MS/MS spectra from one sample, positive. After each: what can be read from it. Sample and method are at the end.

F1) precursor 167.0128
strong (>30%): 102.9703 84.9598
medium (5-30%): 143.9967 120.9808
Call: Reads as inorganic or metal-containing ion. Observed at 109 s.

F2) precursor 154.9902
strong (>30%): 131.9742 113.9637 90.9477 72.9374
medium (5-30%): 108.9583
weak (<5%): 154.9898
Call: Reads as inorganic or metal-containing ion. Observed at 101 s.

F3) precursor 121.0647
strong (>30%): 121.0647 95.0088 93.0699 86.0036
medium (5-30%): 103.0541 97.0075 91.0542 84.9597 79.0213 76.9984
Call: Best ion formula, uncertain: C8H9O+. Much of the strong signal is not assigned to this ion. Observed at 95 s.

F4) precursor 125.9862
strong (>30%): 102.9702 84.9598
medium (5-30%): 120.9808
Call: Reads as calcium adduct ion (CaC3H4NO2+). Observed at 103 s.

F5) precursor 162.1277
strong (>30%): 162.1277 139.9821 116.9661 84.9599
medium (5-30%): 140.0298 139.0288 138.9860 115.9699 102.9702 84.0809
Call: Reads as inorganic or metal-containing ion. Observed at 105 s.

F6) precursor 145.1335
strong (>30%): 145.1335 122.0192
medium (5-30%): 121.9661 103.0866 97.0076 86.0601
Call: Ion C7H17N2O+, likely [M+H]+ of C7H16N2O; structure open. Much of the strong signal is not assigned to this ion. Observed at 124 s.

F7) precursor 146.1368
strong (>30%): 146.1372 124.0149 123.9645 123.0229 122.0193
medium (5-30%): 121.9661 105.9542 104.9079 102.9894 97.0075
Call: Best ion formula, uncertain: C7H17N2O+. What was isolated is the M+1 isotope of that ion. Observed at 126 s.

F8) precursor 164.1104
strong (>30%): 164.1105 [C7H18NOS+ precursor] 147.0840 [C7H15OS+] 118.0349 100.1121 [C6H14N+] 100.0244 98.0965 [C6H12N+] 83.0857 [C6H11+] 81.0700 [C6H9+]
medium (5-30%): 113.9638 103.0576 [C5H11S+]
Call: Best ion formula, uncertain: C7H18NOS+. Observed at 126 s.
Ranked candidates for C7H17NOS [M+H]+: 0.04 6-methylsulfinylhexan-3-amine, CCC(N)CCCS(C)=O | 0.04 CS(=O)CCCCCCN (in silico) | 0.03 3-amino-2-methyl-5-methylsulfanylpentan-2-ol, CSCCC(N)C(C)(C)O | 0.89 other

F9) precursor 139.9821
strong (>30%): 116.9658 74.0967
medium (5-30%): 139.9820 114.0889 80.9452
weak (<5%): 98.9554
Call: Reads as inorganic or metal-containing ion. Observed at 105 s.

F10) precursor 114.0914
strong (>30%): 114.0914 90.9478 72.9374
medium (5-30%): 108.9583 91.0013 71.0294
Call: Best ion formula, uncertain: C6H12NO+. Much of the strong signal is not assigned to this ion. Observed at 119 s.

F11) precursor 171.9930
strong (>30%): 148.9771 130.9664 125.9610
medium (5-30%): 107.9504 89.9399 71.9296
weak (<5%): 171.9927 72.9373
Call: Reads as inorganic or metal-containing ion. Observed at 102 s.

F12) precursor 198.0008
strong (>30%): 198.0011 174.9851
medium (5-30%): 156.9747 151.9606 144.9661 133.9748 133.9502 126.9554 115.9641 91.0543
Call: Reads as inorganic or metal-containing ion. Observed at 116 s.

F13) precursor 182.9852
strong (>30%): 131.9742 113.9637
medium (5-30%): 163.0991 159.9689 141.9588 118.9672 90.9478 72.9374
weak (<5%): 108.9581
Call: Reads as inorganic or metal-containing ion. Observed at 115 s.

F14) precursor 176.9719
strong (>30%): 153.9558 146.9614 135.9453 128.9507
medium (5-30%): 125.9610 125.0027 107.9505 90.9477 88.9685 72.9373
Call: Reads as inorganic or metal-containing ion. Observed at 106 s.

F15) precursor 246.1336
strong (>30%): 228.1382 200.1282 [C10H18NO3+] 168.1017 [C9H14NO2+] 95.0855 [C7H11+]
medium (5-30%): 213.1150 184.1122 118.0496 [C4H8NO3+] 106.0500 [C3H8NO3+] 94.0777 74.0239 [C2H4NO2+]
Call: Best ion formula, uncertain: C11H20NO5+. Observed at 95 s.

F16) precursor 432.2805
strong (>30%): 133.0859 [C6H13O3+] 89.0598 [C4H9O2+]
medium (5-30%): 415.2553 177.1126 [C8H17O4+]
weak (<5%): 239.1487 87.0440 [C4H7O2+]
Call: [M+NH4]+ of C18H38O10, probably Nonaethylene glycol, OCCOCCOCCOCCOCCOCCOCCOCCOCCO. Observed at 99 s.
Ranked candidates for C18H38O10 [M+NH4]+: 0.88 Nonaethylene glycol, OCCOCCOCCOCCOCCOCCOCCOCCOCCO | 0.12 other

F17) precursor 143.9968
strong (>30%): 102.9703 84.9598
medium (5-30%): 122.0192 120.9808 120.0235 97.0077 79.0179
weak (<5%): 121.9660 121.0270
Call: Reads as inorganic or metal-containing ion. Observed at 107 s.

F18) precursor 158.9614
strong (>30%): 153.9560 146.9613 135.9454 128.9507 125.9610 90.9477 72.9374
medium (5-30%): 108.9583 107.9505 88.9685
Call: Reads as inorganic or metal-containing ion. Observed at 101 s.

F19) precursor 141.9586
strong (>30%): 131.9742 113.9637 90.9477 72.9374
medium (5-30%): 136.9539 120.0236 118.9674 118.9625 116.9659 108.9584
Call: Reads as inorganic or metal-containing ion. Observed at 106 s.

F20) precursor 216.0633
strong (>30%): 157.0260 [C8H6NaO2+]
medium (5-30%): 216.0638 [C10H11NNaO3+ precursor] 192.9486 148.9696
Call: Best ion formula, uncertain: C10H11NNaO3+. This ion alone may not settle the call. Observed at 118 s.

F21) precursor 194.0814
strong (>30%): 135.0441 [C8H7O2+]
medium (5-30%): 107.0492 [C7H7O+]
Call: Best ion formula, uncertain: C10H12NO3+. Observed at 118 s.

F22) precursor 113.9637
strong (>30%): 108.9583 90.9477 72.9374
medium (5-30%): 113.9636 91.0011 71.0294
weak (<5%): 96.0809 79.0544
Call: Reads as iron adduct ion (FeC2H4NO+). Observed at 101 s.

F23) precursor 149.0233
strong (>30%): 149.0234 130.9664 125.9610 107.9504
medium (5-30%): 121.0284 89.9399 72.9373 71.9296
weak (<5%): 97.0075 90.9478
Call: Reads as inorganic or metal-containing ion. Observed at 114 s.

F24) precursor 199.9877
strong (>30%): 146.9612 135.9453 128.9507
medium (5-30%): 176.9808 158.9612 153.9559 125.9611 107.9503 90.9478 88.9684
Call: Reads as inorganic or metal-containing ion. Observed at 110 s.

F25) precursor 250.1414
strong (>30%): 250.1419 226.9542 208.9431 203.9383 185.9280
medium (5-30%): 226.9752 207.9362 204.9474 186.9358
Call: Reads as inorganic or metal-containing ion. Observed at 113 s.

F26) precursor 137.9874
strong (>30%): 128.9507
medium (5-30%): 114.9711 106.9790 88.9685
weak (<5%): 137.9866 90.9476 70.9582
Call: Reads as inorganic or metal-containing ion. Observed at 111 s.

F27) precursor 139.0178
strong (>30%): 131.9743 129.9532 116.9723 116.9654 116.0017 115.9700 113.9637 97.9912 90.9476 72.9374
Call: Reads as inorganic or metal-containing ion. Observed at 110 s.

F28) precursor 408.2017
strong (>30%): 363.1444 [C19H23O7+]
medium (5-30%): 327.1248 281.1176 [C18H17O3+] 265.1217 [C18H17O2+] 253.1225 247.0966 [C14H15O4+] 230.0938 [C14H14O3+•] 229.0861 [C14H13O3+] 201.0908 [C13H13O2+] 189.0904 [C12H13O2+]
Call: Best ion formula, uncertain: C21H30NO7+. Observed at 125 s.
Ranked candidates for C21H26O7 [M+NH4]+: 0.10 CC(=O)OC1c2c(ccc3c2OC(=O)CC3)OC(C)(C)C1OC(=O)CC(C)C | 0.90 other

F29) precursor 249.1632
strong (>30%): 190.0896 [C8H16NO2S+] 164.1105 [C7H18NOS+] 100.1121 [C6H14N+]
medium (5-30%): 249.1632 [C11H25N2O2S+ precursor] 147.0838 [C7H15OS+] 126.0913 [C7H12NO+] 103.0576 [C5H11S+] 98.0965 [C6H12N+] 83.0857 [C6H11+] 81.0701 [C6H9+]
Call: Tentatively 1-(6-methylsulfinylhexyl)-3-propan-2-ylurea, CC(C)NC(=O)NCCCCCC[S+](C)[O-] (C11H24N2O2S, [M+H]+). Likely class: Organic carbonic acids and derivatives. Observed at 124 s.
Ranked candidates for C11H24N2O2S [M+H]+: 0.67 1-(6-methylsulfinylhexyl)-3-propan-2-ylurea, CC(C)NC(=O)NCCCCCC[S+](C)[O-] | 0.33 other

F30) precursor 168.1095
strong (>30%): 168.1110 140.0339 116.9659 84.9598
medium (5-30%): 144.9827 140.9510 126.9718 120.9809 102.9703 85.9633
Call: No confident match or formula. Observed at 121 s.

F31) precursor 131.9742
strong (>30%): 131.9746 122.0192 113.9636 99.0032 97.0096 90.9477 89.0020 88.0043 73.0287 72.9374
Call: Reads as iron adduct ion (FeC2H6NO2+). Observed at 121 s.

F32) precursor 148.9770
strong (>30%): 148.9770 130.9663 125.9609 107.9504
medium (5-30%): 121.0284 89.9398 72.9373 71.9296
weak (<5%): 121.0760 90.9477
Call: Reads as inorganic or metal-containing ion. Observed at 103 s.

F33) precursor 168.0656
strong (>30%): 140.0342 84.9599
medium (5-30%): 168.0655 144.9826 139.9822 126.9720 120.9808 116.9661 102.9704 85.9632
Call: Mass differences fit C2H4 to 140.0342. Observed at 117 s.

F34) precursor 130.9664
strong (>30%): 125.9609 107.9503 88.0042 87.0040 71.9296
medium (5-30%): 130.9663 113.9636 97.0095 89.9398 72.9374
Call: Reads as iron adduct ion (FeC2H5NO2+). Observed at 103 s.

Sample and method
Mass spectrometer: Q Exactive
Preparation in this study: Natural products mixture analysed on a Q Exactive with a 10 cm C18 column.
Study design: A mixture of natural products from the NIH collection was analysed by LC-MS on a Q Exactive.
Sample metadata: material: NIH natural products mixture; method: Q Exactive, C18 column 10 cm
Title: NIH NP mixture UV
Repository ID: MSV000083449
